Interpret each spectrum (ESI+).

{"id": 1, "parentMz": 202.1437, "mz": [185.1173, 184.1330, 184.0752, 167.1067, 166.1222, 156.1382, 149.0961, 139.1116, 138.1275, 121.1012, 111.1172, 107.0854, 100.0760, 97.1015, 97.0651, 95.0856, 93.0700, 86.0601, 83.0491, 81.0701, 69.0699, 67.0541], "rel": [4, 100, 2, 10, 3, 15, 8, 18, 10, 27, 4, 3, 3, 6, 4, 3, 6, 3, 2, 5, 5, 2], "ann": ["C10H17O3+ (loss of NH3)", "C10H18NO2+ (loss of H2O)", "", "C10H15O2+ (loss of H2O + NH3)", "", "C9H18NO+ (loss of CH2O2)", "C10H13O+ (loss of 2 H2O + NH3)", "C9H15O+ (loss of CH5NO2)", "C9H16N+ (loss of CH2O2 + H2O)", "C9H13+ (loss of CH7NO3)", "C8H15+ (loss of C2H5NO3)", "", "", "C7H13+", "C6H9O+", "", "C7H9+", "", "", "C6H9+", "C5H9+", ""]}
-> [M+H]+ of C10H19NO3; best candidate, uncertain: 10-amino-10-oxodecanoic acid, NC(=O)CCCCCCCCC(=O)O. Likely class: Fatty Acyls. Elutes at 3.9 min.
Chance of each structure for C10H19NO3 [M+H]+: 10-amino-10-oxodecanoic acid, NC(=O)CCCCCCCCC(=O)O: 0.62; 8-amino-3,6-dimethyl-8-oxooctanoic acid, CC(CCC(C)CC(=O)O)CC(N)=O: 0.08; none of these: 0.30

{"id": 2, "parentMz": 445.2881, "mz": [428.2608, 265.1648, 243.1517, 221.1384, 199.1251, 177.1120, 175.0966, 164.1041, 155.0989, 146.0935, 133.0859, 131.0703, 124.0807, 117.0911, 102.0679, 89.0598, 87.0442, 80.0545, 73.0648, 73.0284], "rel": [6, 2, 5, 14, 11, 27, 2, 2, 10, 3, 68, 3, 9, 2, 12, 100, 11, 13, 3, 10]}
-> By mass alone: 89.0598 C4H9O2+, 87.0442 C4H7O2+, 73.0284 C3H5O2+. Elutes at 3.9 min.

{"id": 3, "parentMz": 872.5425, "mz": [872.5416, 855.5176, 221.1388, 177.1121, 175.0965, 133.0858, 131.0701, 117.0908, 107.0707, 89.0598, 87.0442, 73.0648], "rel": [3, 4, 4, 19, 4, 59, 7, 2, 2, 100, 23, 3], "ann": ["precursor", "", "", "C8H17O4+ (*CCOCCOCCOCCO)", "", "C6H13O3+ (*CCOCCOCCO)", "C6H11O3+", "", "", "C4H9O2+ (*CCOCCO)", "C4H7O2+", ""]}
-> Likely OCCOCCOCCOCCOCCOCCOCCOCCOCCOCCOCCOCCOCCOCCOCCOCCOCCOCCOCCO (C38H78O20, [M+NH4]+). Likely class: Organooxygen compounds. Elutes at 3.9 min.
Chance of each structure for C38H78O20 [M+NH4]+: OCCOCCOCCOCCOCCOCCOCCOCCOCCOCCOCCOCCOCCOCCOCCOCCOCCOCCOCCO: 0.73; none of these: 0.27

{"id": 4, "parentMz": 430.2650, "mz": [413.1343, 395.1698, 395.1311, 377.1595, 377.1212, 359.1490, 349.1647, 349.1273, 331.1542, 243.1523, 221.1384, 199.1250, 177.1120, 155.0988, 147.0652, 133.0858, 131.0702, 130.1590, 124.0807, 113.0599, 103.0756, 103.0393, 102.0678, 89.0598, 87.0442, 80.0545, 74.0964, 73.0284], "rel": [6, 14, 11, 12, 9, 6, 7, 7, 7, 7, 16, 12, 34, 10, 8, 71, 9, 15, 11, 5, 13, 91, 15, 100, 33, 15, 6, 10], "ann": ["", "", "", "", "", "", "", "", "", "", "C10H21O5+", "", "C8H17O4+", "", "C6H11O4+", "C6H13O3+", "C6H11O3+", "", "", "C6H9O2+", "C5H11O2+", "C4H7O3+", "", "C4H9O2+", "C4H7O2+", "", "", "C3H5O2+"]}
-> C18H40NO10+; most likely C18H36O10 as [M+NH4]+. No structure assigned. Elutes at 4.0 min.
Chance of each structure for C18H36O10 [M+NH4]+: CCOC(=O)COCCOCCOCCOCCOCCOCCOCCO: 0.06; COC(=O)CCOCCOCCOCCOCCOCCOCCOCCO: 0.06; none of these: 0.88

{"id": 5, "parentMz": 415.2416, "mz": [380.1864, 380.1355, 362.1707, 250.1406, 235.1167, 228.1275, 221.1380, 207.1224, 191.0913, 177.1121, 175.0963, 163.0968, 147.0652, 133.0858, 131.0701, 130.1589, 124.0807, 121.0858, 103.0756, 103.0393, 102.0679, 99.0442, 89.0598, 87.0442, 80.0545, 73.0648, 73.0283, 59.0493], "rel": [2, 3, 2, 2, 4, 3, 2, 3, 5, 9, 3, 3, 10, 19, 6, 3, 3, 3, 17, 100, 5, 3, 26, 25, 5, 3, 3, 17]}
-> By mass alone: 103.0756 C5H11O2+, 103.0393 C4H7O3+, 89.0598 C4H9O2+, 87.0442 C4H7O2+, 59.0493 C3H7O+. Elutes at 4.0 min.

{"id": 6, "parentMz": 336.2022, "mz": [318.1374, 301.1686, 243.1226, 203.0908, 169.0857, 165.0912, 157.0859, 145.0496, 143.0703, 141.0911, 137.0955, 127.0753, 125.0597, 123.0805, 115.0755, 113.0597, 111.0442, 109.0650, 103.0393, 101.0600, 99.0808, 99.0443, 97.0650, 95.0857, 85.0284, 69.0698, 59.0493, 57.0337], "rel": [12, 9, 10, 30, 51, 9, 36, 23, 18, 9, 9, 11, 40, 64, 88, 10, 27, 36, 9, 99, 8, 58, 100, 20, 15, 10, 15, 9], "ann": ["", "", "C12H19O5+ (loss of C3H11NO2)", "C9H15O5+", "C9H13O3+", "C10H13O2+", "C8H13O3+", "C6H9O4+", "C7H11O3+", "C8H13O2+", "C9H13O+", "C7H11O2+", "C7H9O2+", "C8H11O+", "C6H11O2+", "C6H9O2+", "C6H7O2+", "C7H9O+", "C4H7O3+", "C5H9O2+", "C6H11O+", "C5H7O2+", "C6H9O+", "C7H11+", "C4H5O2+", "C5H9+", "C3H7O+", "C3H5O+"]}
-> C15H30NO7+; most likely C15H26O7 as [M+NH4]+. No structure assigned. Elutes at 4.0 min.

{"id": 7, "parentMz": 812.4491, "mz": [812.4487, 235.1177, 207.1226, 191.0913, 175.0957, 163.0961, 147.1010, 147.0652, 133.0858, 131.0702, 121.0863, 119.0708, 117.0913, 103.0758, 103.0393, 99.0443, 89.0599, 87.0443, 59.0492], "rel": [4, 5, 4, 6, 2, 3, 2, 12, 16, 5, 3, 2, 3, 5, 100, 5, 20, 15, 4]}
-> By mass alone: 103.0758 C5H11O2+, 103.0393 C4H7O3+, 89.0599 C4H9O2+, 87.0443 C4H7O2+. Elutes at 4.0 min.

{"id": 8, "parentMz": 266.1602, "mz": [249.1119, 248.1648, 248.1305, 248.0948, 225.1121, 220.1693, 220.1348, 220.1000, 206.1179, 179.1064, 161.0960, 152.0706, 137.0594, 131.0701, 123.0805, 121.1011, 115.0754, 113.0599, 111.0808, 101.0600, 99.0443, 97.0650, 85.0650, 71.0491, 61.0284, 59.0493, 57.0337, 55.0543], "rel": [17, 31, 39, 25, 11, 57, 18, 10, 12, 11, 9, 10, 16, 25, 44, 16, 17, 33, 10, 100, 45, 36, 12, 46, 10, 69, 44, 9], "ann": ["", "", "", "", "", "", "", "", "", "", "", "C8H10NO2+", "C8H9O2+", "C6H11O3+", "C8H11O+", "C9H13+", "C6H11O2+", "C6H9O2+", "C7H11O+", "C5H9O2+", "C5H7O2+", "C6H9O+", "C5H9O+", "C4H7O+", "C2H5O2+", "C3H7O+", "C3H5O+", "C4H7+"]}
-> C11H24NO6+; most likely C11H20O6 as [M+NH4]+. No structure assigned. Elutes at 4.0 min.

{"id": 9, "parentMz": 679.5125, "mz": [679.5116, 661.5018, 643.4908, 562.3997, 552.4471, 453.3416, 452.3579, 436.3163, 435.3325, 343.3065, 337.2137, 336.2284, 326.2805, 309.2540, 228.1595, 227.1757, 226.1915, 210.1487, 209.1648, 182.1536, 140.0704, 139.0863, 128.0705, 111.0442, 100.1123, 89.0598, 83.0854, 55.0545], "rel": [100, 13, 1, 2, 3, 2, 5, 2, 5, 2, 2, 7, 6, 2, 4, 2, 4, 26, 23, 6, 2, 2, 3, 1, 22, 1, 2, 1], "ann": ["precursor", "C36H65N6O5+ (loss of H2O)", "", "", "C30H58N5O4+", "", "C24H46N5O3+", "C24H42N3O4+", "C24H43N4O3+", "C18H39N4O2+", "", "C18H30N3O3+", "C18H36N3O2+", "C18H33N2O2+", "C12H22NO3+", "C12H23N2O2+", "C12H24N3O+", "C12H20NO2+", "C12H21N2O+", "C11H20NO+", "C7H10NO2+", "C7H11N2O+", "C6H10NO2+", "C6H7O2+", "C6H14N+", "", "C6H11+", "C4H7+"]}
-> [M+H]+ of C36H66N6O6; a weak lead is O=C1CCCCC(=O)NCCCCCCNC(=O)CCCCC(=O)NCCCCCCNC(=O)CCCCC(=O)NCCCCCCN1 or something close to it. Likely class: Lactams. Elutes at 4.0 min.
Chance of each structure for C36H66N6O6 [M+H]+: O=C1CCCCC(=O)NCCCCCCNC(=O)CCCCC(=O)NCCCCCCNC(=O)CCCCC(=O)NCCCCCCN1: 0.35; none of these: 0.65

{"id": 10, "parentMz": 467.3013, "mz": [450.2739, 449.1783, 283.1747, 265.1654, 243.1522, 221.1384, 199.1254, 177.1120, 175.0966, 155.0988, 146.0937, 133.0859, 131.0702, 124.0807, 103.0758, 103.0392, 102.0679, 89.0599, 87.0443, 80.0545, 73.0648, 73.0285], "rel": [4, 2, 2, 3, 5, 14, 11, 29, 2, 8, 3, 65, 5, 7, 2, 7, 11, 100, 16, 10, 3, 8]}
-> By mass alone: 103.0392 C4H7O3+, 89.0599 C4H9O2+, 87.0443 C4H7O2+, 73.0285 C3H5O2+. Elutes at 4.0 min.

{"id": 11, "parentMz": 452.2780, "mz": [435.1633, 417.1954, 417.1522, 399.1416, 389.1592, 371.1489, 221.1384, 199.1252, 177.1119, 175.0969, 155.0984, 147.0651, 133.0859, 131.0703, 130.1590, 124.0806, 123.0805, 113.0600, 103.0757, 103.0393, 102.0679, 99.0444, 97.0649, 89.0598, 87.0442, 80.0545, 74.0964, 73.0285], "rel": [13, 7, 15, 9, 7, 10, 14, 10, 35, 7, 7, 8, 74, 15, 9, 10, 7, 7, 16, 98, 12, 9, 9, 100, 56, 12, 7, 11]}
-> Formula candidates: C21H43NO7P+ (78% of fragment height). By mass alone: 130.1590 C8H20N+, 113.0600 C6H9O2+, 103.0757 C5H11O2+, 103.0393 C4H7O3+, 99.0444 C5H7O2+, 89.0598 C4H9O2+, 87.0442 C4H7O2+, 74.0964 C4H12N+, 73.0285 C3H5O2+. Elutes at 4.0 min.

{"id": 12, "parentMz": 916.5687, "mz": [495.8525, 221.1388, 192.7890, 181.8060, 177.1124, 175.0968, 173.8477, 147.1011, 133.0859, 131.0702, 113.0598, 103.0393, 90.0638, 89.0598, 87.0443, 73.0646], "rel": [3, 4, 3, 3, 17, 7, 3, 3, 60, 9, 4, 13, 3, 100, 45, 5], "ann": ["", "C10H21O5+ (*CCOCCOCCOCCOCCO)", "", "", "C8H17O4+ (*CCOCCOCCOCCO)", "C8H15O4+", "", "", "C6H13O3+ (*CCOCCOCCO)", "C6H11O3+", "C6H9O2+", "C4H7O3+", "", "C4H9O2+ (*CCOCCO)", "C4H7O2+", "C4H9O+"]}
-> Likely OCCOCCOCCOCCOCCOCCOCCOCCOCCOCCOCCOCCOCCOCCOCCOCCOCCOCCOCCOCCO (C40H82O21, [M+NH4]+). Likely class: Organooxygen compounds. Elutes at 4.0 min.
Chance of each structure for C40H82O21 [M+NH4]+: OCCOCCOCCOCCOCCOCCOCCOCCOCCOCCOCCOCCOCCOCCOCCOCCOCCOCCOCCOCCO: 0.76; none of these: 0.24

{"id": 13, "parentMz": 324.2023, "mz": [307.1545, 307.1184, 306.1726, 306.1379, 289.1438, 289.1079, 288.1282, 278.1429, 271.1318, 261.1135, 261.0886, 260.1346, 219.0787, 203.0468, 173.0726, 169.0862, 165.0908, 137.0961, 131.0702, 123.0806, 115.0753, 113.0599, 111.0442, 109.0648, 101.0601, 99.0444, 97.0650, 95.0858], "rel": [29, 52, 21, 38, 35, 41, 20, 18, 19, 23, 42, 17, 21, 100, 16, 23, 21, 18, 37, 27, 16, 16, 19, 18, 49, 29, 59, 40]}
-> Ion formula probably C14H30NO7+. A better scan would help confirm this. Elutes at 4.0 min.

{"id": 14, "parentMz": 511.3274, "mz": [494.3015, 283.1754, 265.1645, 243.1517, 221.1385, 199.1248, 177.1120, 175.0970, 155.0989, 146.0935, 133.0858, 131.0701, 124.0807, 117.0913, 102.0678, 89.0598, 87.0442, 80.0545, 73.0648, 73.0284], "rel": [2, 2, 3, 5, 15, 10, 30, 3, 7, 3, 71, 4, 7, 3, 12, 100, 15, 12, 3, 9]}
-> By mass alone: 89.0598 C4H9O2+, 87.0442 C4H7O2+, 73.0284 C3H5O2+. Elutes at 4.1 min.

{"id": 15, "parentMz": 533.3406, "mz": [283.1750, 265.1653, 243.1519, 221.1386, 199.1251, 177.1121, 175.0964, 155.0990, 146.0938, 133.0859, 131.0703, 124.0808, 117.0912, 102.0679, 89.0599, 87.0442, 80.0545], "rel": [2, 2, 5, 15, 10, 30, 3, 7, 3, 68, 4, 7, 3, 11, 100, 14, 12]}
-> By mass alone: 89.0599 C4H9O2+, 87.0442 C4H7O2+. Elutes at 4.1 min.

{"id": 16, "parentMz": 1048.6469, "mz": [1048.6454, 221.1382, 177.1119, 175.0962, 133.0858, 131.0698, 117.0911, 113.0597, 89.0598, 87.0442, 73.0648, 73.0284], "rel": [4, 3, 18, 4, 56, 7, 3, 3, 100, 24, 3, 3], "ann": ["precursor", "", "C8H17O4+", "C8H15O4+", "C6H13O3+", "C6H11O3+", "", "", "C4H9O2+", "C4H7O2+", "", ""]}
-> [M+NH4]+ of C46H94O24; best candidate, uncertain: OCCOCCOCCOCCOCCOCCOCCOCCOCCOCCOCCOCCOCCOCCOCCOCCOCCOCCOCCOCCOCCOCCOCCO. Elutes at 4.1 min.
Chance of each structure for C46H94O24 [M+NH4]+: OCCOCCOCCOCCOCCOCCOCCOCCOCCOCCOCCOCCOCCOCCOCCOCCOCCOCCOCCOCCOCCOCCOCCO: 0.67; none of these: 0.33

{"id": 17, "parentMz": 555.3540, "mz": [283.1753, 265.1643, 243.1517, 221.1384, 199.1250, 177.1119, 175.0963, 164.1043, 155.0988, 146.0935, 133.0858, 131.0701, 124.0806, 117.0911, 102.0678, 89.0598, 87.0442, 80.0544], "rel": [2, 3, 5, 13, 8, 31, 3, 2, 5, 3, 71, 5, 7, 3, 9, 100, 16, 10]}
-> By mass alone: 89.0598 C4H9O2+, 87.0442 C4H7O2+. Elutes at 4.2 min.

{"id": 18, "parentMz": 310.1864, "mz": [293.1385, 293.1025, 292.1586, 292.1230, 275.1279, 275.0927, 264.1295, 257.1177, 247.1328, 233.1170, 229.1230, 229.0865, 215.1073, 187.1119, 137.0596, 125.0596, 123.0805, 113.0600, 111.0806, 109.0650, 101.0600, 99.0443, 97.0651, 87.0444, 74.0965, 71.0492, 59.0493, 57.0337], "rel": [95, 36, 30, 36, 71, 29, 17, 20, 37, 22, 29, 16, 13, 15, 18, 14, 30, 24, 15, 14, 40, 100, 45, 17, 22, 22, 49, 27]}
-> Ion formula probably C13H28NO7+. Elutes at 4.2 min.

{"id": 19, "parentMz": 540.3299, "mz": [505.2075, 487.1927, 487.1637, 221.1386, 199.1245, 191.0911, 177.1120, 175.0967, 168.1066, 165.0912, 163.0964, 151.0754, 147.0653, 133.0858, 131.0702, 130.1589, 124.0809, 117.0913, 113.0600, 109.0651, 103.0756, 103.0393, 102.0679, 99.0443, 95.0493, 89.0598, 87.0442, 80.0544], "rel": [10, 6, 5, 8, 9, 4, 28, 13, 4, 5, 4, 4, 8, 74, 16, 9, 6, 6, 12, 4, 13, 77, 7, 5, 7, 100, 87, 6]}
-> Formula candidates: C25H51NO9P+ (88% of fragment height). By mass alone: 130.1589 C8H20N+, 117.0913 C6H13O2+, 113.0600 C6H9O2+, 103.0756 C5H11O2+, 103.0393 C4H7O3+, 95.0493 C6H7O+, 89.0598 C4H9O2+, 87.0442 C4H7O2+. Elutes at 4.2 min.

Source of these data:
Organism listed for the study: Cyanobacteria
Mass spectrometer: Q Exactive
Preparation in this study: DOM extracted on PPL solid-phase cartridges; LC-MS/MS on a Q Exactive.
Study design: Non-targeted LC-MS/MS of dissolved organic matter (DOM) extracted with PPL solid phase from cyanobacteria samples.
Extract: PPL solid phase extraction
Material: dissolved organic matter PPL extract
Project: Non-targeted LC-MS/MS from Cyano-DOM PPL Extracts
